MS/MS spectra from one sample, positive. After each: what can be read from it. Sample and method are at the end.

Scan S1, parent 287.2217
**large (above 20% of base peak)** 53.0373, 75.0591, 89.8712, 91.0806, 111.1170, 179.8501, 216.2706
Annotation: Ion formula probably C16H31O4+. Retention 1751 s.

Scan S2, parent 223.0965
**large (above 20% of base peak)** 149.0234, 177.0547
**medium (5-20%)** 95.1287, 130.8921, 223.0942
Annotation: [M+H]+ of C12H14O4; best candidate, uncertain: Diethyl phthalate, CCOC(=O)c1ccccc1C(=O)OCC. Confidence 0.60. Retention 1706 s.
Candidates for C12H14O4 [M+H]+, with the chance of each: Diethyl phthalate, CCOC(=O)c1ccccc1C(=O)OCC 0.60; Monobutyl phthalate, CCCCOC(=O)c1ccccc1C(=O)O 0.03; something else 0.37
Assigned peaks: m/z 149.0234 C8H5O3+ loss of C4H10O; m/z 177.0547 C10H9O3+ loss of C2H6O; m/z 223.0942 precursor

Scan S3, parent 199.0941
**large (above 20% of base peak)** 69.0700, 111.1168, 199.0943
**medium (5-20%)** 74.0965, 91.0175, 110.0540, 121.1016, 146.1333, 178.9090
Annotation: Ion formula probably C8H16NaO4+. Confidence 0.68. Retention 1953 s.
Assigned peaks: m/z 69.0700 C5H9+ loss of C3H7NaO4; m/z 199.0943 precursor

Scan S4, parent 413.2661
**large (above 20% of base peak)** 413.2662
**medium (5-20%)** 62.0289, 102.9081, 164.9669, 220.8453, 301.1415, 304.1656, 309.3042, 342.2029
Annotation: Ion formula probably C24H38NaO4+. A better scan would help confirm this. Retention 1728 s.

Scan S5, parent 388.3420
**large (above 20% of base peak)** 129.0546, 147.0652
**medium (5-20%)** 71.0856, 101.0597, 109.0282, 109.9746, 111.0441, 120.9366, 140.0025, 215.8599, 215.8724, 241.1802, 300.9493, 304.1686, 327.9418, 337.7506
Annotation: Likely Di(2-ethylhexyl) adipate, CCCCC(CC)COC(=O)CCCCC(=O)OCC(CC)CCCC (C22H42O4, [M+NH4]+). Confidence 0.89. Retention 1708 s.
Candidates for C22H42O4 [M+NH4]+, with the chance of each: Di(2-ethylhexyl) adipate, CCCCC(CC)COC(=O)CCCCC(=O)OCC(CC)CCCC 0.89; something else 0.11
Assigned peaks: m/z 71.0856 C5H11+; m/z 101.0597 C5H9O2+; m/z 109.0282 C6H5O2+; m/z 111.0441 C6H7O2+; m/z 129.0546 C6H9O3+; m/z 147.0652 C6H11O4+

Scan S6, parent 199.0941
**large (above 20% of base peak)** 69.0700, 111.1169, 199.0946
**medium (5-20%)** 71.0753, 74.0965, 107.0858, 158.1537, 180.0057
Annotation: Low-mass fragments fit 69.0700 C5H9+. No confident formula. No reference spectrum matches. Retention 1781 s.

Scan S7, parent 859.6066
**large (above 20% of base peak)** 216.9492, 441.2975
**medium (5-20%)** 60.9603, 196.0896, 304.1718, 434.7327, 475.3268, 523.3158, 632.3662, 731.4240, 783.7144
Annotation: Ion formula probably C52H84NaO8+. Another ion of the same compound would help confirm this. Confidence 0.51. Retention 1866 s.
Assigned peaks: m/z 441.2975 C26H42NaO4+; m/z 475.3268 C25H47O8+

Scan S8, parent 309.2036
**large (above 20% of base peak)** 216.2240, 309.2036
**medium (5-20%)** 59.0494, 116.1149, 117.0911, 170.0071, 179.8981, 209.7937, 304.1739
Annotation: Low-mass fragments fit 117.0911 C6H13O2+, 59.0494 C3H7O+. No confident formula. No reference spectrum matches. Retention 1842 s.

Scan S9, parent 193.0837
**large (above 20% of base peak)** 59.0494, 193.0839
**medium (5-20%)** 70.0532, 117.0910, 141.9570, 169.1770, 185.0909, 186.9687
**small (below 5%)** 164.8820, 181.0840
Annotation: Low-mass fragments fit 117.0910 C6H13O2+, 59.0494 C3H7O+. No confident formula. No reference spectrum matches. Retention 1969 s.

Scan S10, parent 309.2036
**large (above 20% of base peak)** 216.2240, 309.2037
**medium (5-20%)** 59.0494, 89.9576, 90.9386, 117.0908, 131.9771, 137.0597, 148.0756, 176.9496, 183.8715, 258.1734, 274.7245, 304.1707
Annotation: Ion formula probably C16H30NaO4+. Another ion of the same compound would help confirm this. Retention 1777 s.

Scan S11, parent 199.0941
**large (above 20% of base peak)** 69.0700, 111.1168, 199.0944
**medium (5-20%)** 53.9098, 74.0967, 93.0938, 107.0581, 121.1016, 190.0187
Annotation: Low-mass fragments fit 69.0700 C5H9+. No confident formula. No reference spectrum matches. Retention 1933 s.

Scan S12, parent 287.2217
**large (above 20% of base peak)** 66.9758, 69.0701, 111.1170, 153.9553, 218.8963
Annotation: Likely 2,2,4-Trimethyl-1,3-pentadienol diisobutyrate, CC(C)C(=O)OCC(C)(C)C(OC(=O)C(C)C)C(C)C (C16H30O4, [M+H]+). Retention 1969 s.

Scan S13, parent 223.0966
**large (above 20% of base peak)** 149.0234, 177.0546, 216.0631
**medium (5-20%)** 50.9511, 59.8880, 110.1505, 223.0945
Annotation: [M+H]+ of C12H14O4; best candidate, uncertain: Diethyl phthalate, CCOC(=O)c1ccccc1C(=O)OCC. Confidence 0.61. Retention 1751 s.
Candidates for C12H14O4 [M+H]+, with the chance of each: Diethyl phthalate, CCOC(=O)c1ccccc1C(=O)OCC 0.61; Monobutyl phthalate, CCCCOC(=O)c1ccccc1C(=O)O 0.03; something else 0.36
Assigned peaks: m/z 149.0234 C8H5O3+ loss of C4H10O; m/z 177.0546 C10H9O3+ loss of C2H6O; m/z 223.0945 precursor

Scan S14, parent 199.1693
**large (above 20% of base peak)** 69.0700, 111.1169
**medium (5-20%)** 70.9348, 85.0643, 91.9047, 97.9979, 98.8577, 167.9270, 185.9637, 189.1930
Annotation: Likely formula C12H22O2 ([M+H]+, ion C12H23O2+). Confidence 0.85. Retention 1974 s.
Candidates, with the chance of each: 1-Octen-3-yl butyrate, C=CC(CCCCC)OC(=O)CCC as [M+H]+ 0.05; CC(C)C(=O)OCC(C)(C)C(O)C(C)C as [M+H-H2O]+ 0.03; CCC=C(C)C(CC)OC(=O)CCC as [M+H]+ (in silico) 0.03; something else 0.89
Assigned peaks: m/z 69.0700 C5H9+ loss of C7H14O2; m/z 85.0643 C5H9O+ loss of C7H14O; m/z 111.1169 C8H15+ loss of C4H8O2

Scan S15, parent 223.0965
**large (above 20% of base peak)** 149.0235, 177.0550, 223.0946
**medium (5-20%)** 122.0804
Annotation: [M+H]+ of C12H14O4; best candidate, uncertain: Diethyl phthalate, CCOC(=O)c1ccccc1C(=O)OCC. Likely class: Benzene and substituted derivatives. Confidence 0.54. Retention 2056 s.
Candidates for C12H14O4 [M+H]+, with the chance of each: Diethyl phthalate, CCOC(=O)c1ccccc1C(=O)OCC 0.54; Monobutyl phthalate, CCCCOC(=O)c1ccccc1C(=O)O 0.06; something else 0.40
Assigned peaks: m/z 149.0235 C8H5O3+ loss of C4H10O; m/z 177.0550 C10H9O3+ loss of C2H6O; m/z 223.0946 precursor

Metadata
MS platform: Q Exactive HF
Preparation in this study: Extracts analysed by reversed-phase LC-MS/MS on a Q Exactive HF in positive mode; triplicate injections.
Run type: pooled QC
Method: positive mode LC-MS/MS, Q Exactive HF
Title: DOM Interlab-LCMS 2021 - Lab24
Repository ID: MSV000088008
